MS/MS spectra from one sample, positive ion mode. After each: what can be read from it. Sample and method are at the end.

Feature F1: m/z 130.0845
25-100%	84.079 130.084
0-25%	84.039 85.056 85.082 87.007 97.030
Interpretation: Neutral losses: CH2O2 to 84.079. Retention time: 18 s.

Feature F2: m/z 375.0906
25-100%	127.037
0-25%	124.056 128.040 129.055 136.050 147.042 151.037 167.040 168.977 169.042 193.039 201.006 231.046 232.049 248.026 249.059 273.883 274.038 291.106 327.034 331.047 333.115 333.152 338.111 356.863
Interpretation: Best ion formula, uncertain: C15H19O11+. A better scan would help confirm this. Some main peaks are unassigned, so the spectrum may be mixed. Retention time: 65 s.

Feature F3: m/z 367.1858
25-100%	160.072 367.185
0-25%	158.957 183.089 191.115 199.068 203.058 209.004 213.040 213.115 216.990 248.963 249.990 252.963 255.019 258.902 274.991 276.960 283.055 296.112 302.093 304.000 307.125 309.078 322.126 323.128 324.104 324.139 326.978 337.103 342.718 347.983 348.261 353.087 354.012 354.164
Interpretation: Ion formula C18H27N2O6+; adduct and structure open. A better scan would help confirm this. Retention time: 36 s.

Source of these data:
Source: Citrus sinensis
Mass spectrometer: maXis 4G
Study design: Leaf metabolomics of Valencia orange and Citron plants in relation to huanglongbing (HLB, citrus greening) infection. Healthy, symptomatic and asymptomatic infected leaves are compared in ethanol extracts.
Material: leaf
Strain: Valencia orange
Extract: ethanol
Title: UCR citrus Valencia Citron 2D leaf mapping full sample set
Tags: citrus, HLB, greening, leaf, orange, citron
